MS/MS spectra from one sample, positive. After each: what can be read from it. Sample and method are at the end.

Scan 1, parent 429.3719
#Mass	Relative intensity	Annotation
121.101	784	C9H13+
137.096	1147	C9H13O+
163.112	2125	C11H15O+
165.091	10000	C10H13O2+
166.092	920
167.071	1074
176.084	585
177.090	2245	C11H13O2+
187.109	824
191.106	1886	C12H15O2+
205.124	1176
219.139	1245
233.157	818
427.304	1205
Annotation?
Ion C29H49O2+, likely [M+H]+ of C29H48O2; structure open. Class: Prenol lipids. Eluted at 9.9 min.
Ranked candidates for C29H48O2 [M+H]+: 0.30 C=C(C)CCCC(C)CCCC(C)CCCC1(C)CCc2c(C)c(O)c(C)c(C)c2O1 | 0.03 C=C(C)C(CCC(C)CCCC(C)C)CCC1(C)CCc2c(C)c(O)c(C)c(C)c2O1 | 0.67 something else

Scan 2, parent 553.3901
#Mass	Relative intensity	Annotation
263.199	536
313.180	10000	C15H30NaO3S+
314.183	1796
315.177	394
550.628	662
551.633	419
553.388	4358	C30H58NaO5S+ (precursor)
Which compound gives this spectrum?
Ion C30H58NaO5S+, likely [M+Na]+ of C30H58O5S; structure open. Eluted at 9.8 min.
Ranked candidates for C30H58O5S [M+Na]+: 0.37 Didodecyl 3,3'-sulphinylbispropionate, CCCCCCCCCCCCOC(=O)CC[S+]([O-])CCC(=O)OCCCCCCCCCCCC | 0.63 something else

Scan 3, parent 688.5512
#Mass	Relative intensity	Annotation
147.116	484	C11H15+
158.081	884	C7H12NO3+
161.131	708	C12H17+
201.164	616	C15H21+
211.147	635	C16H19+
215.179	1461	C16H23+
229.158	1010	C16H21O+
229.195	737	C17H25+
321.258	1536	C24H33+
322.261	735
339.267	3806	C24H35O+
340.272	884
414.300	10000	C26H40NO3+
415.303	3291
What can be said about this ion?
[M+H]+ of C42H73NO6; a weak lead is CCCCCCCCCCCCCCCC(=O)OC1CCC2(C)C(CCC3C2CC(O)C2(C)C(C(C)CCC(=O)NCC(=O)O)CCC32)C1 or something close to it. Class: Steroids and steroid derivatives. Eluted at 10.2 min.
Ranked candidates for C42H73NO6 [M+H]+: 0.60 CCCCCCCCCCCCCCCC(=O)OC1CCC2(C)C(CCC3C2CC(O)C2(C)C(C(C)CCC(=O)NCC(=O)O)CCC32)C1 | 0.03 CCCCCCCCCCCCCCCC(=O)OC1CC2C(CCC3CC(O)CCC32C)C2CCC(C(C)CCC(=O)NCC(=O)O)C12C (in silico) | 0.37 something else

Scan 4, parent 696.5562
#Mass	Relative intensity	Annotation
135.116	564	C10H15+
149.131	512	C11H17+
177.127	481	C12H17O+
177.164	411	C13H21+
189.162	524	C14H21+
213.163	726	C16H21+
227.178	380
252.161	537
323.273	3430	C24H35+
324.277	1158
341.283	4912	C24H37O+
342.286	1083
416.316	10000	C26H42NO3+
417.319	2595
Which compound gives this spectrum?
[M+H]+ of C44H73NO5; probably CCCCCC=CCC=CCCCCCCCC(=O)OC1CCC2(C)C(CCC3C2CCC2(C)C(C(C)CCC(=O)NCC(=O)O)CCC32)C1 or a near isomer. Class: Steroids and steroid derivatives. Eluted at 10.5 min.
Ranked candidates for C44H73NO5 [M+H]+: 0.72 CCCCCC=CCC=CCCCCCCCC(=O)OC1CCC2(C)C(CCC3C2CCC2(C)C(C(C)CCC(=O)NCC(=O)O)CCC32)C1 | 0.28 something else

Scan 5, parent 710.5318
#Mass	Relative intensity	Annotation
175.150	190
229.160	165	C16H21O+
269.246	205	C17H33O2+
321.257	266	C24H33+
339.268	625	C24H35O+
340.271	171
414.301	2163	C26H40NO3+
415.305	245
454.295	225
455.296	167
635.499	299	C40H68NaO4+ (C2H5NO2 lost)
692.515	175
708.742	300
710.533	10000	C42H73NNaO6+ (precursor)
Which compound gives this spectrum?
[M+Na]+ of C42H73NO6; a weak lead is CCCCCCCCCCCCCCCC(=O)OC1CCC2(C)C(CCC3C2CC(O)C2(C)C(C(C)CCC(=O)NCC(=O)O)CCC32)C1 or something close to it. Class: Steroids and steroid derivatives. Another ion of the same compound would help confirm this. Eluted at 10.2 min.

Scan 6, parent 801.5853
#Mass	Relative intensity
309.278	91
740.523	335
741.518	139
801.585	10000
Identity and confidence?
Ion formula probably C46H82NaO9+. Another ion of the same compound would help confirm this. Eluted at 10.4 min.

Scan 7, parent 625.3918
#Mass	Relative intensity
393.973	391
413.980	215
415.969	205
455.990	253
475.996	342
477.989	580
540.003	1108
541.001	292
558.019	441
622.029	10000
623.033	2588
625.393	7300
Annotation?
Ion formula probably C32H58NaO10+. Another ion of the same compound would help confirm this. Some main peaks are unassigned, so the spectrum may be mixed. Eluted at 10.6 min.

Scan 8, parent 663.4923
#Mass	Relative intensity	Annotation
80.947	198
128.031	167	C3H7NNaO3+
216.922	167
277.216	156	C18H29O2+
334.236	265
421.269	1390
422.276	176
429.336	263
576.459	1162
577.463	634
601.479	152
645.482	623	C36H66N2NaO6+ (H2O lost)
660.449	265
663.492	10000	C36H68N2NaO7+ (precursor)
What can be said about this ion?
Ion formula C36H68N2NaO7+; adduct and structure open. Class: Carboxylic acids and derivatives. Eluted at 9.8 min.

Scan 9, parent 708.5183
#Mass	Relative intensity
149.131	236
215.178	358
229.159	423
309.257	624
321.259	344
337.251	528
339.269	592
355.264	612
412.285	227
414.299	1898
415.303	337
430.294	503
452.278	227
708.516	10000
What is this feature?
Formula candidates: C44H70NO6+ (score 0.31, explains 89%). Eluted at 9.9 min.

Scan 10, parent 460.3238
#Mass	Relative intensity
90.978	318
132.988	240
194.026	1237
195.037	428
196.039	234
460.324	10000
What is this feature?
Formula candidates: C22H47NNaO7+ (score 0.09, explains 85%). Eluted at 10.6 min.

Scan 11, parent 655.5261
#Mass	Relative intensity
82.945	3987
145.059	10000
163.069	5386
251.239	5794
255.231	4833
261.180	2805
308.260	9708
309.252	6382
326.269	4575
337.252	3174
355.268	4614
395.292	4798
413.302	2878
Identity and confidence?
Ion formula C37H71N2O7+; adduct and structure open. This scan alone may not settle the call. Eluted at 10.0 min.

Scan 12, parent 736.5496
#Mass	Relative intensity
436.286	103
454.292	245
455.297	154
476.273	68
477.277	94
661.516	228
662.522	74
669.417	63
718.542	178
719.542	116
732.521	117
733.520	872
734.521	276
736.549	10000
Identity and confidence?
Ion C44H75NNaO6+, likely [M+Na]+ of C44H75NO6; structure open. Eluted at 10.2 min.

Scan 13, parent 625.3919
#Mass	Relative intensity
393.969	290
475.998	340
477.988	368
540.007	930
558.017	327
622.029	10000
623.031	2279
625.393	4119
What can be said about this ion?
Ion formula probably C32H58NaO10+. Another ion of the same compound would help confirm this. Some main peaks are unassigned, so the spectrum may be mixed. Eluted at 10.3 min.

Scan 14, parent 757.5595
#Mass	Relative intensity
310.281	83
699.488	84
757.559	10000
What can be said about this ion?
Ion formula probably C44H78NaO8+. Another ion of the same compound would help confirm this. Eluted at 10.5 min.

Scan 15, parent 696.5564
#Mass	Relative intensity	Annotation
158.082	1661
201.161	1476
215.180	1736	C16H23+
318.208	1302
321.258	1860	C24H33+
323.275	1926
339.267	2087	C24H35O+
340.272	1252
341.284	2542	C24H37O+
342.284	1228
414.299	10000	C26H40NO3+
415.303	3333
416.315	6958	C26H42NO3+
417.319	2058
Which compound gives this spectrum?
[M+H]+ of C44H73NO5; a weak lead is CCCCCC=CCC=CCCCCCCCC(=O)OC1CCC2(C)C(CCC3C2CCC2(C)C(C(C)CCC(=O)NCC(=O)O)CCC32)C1 or something close to it. Class: Steroids and steroid derivatives. Eluted at 10.1 min.
Ranked candidates for C44H73NO5 [M+H]+: 0.41 CCCCCC=CCC=CCCCCCCCC(=O)OC1CCC2(C)C(CCC3C2CCC2(C)C(C(C)CCC(=O)NCC(=O)O)CCC32)C1 | 0.59 something else

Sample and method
Source: Homo sapiens
Acquired on: maXis
Preparation in this study: Feces extracted in 50% MeOH with sulfamethazine, diluted 10x, C18 reversed-phase UHPLC on a Bruker maXis Impact QTOF.
Clinical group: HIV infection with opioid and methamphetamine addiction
Method: C18 RP-UHPLC, Bruker maXis Impact
Material: feces
Treatment: with buffer
Extract: 50% methanol
Project: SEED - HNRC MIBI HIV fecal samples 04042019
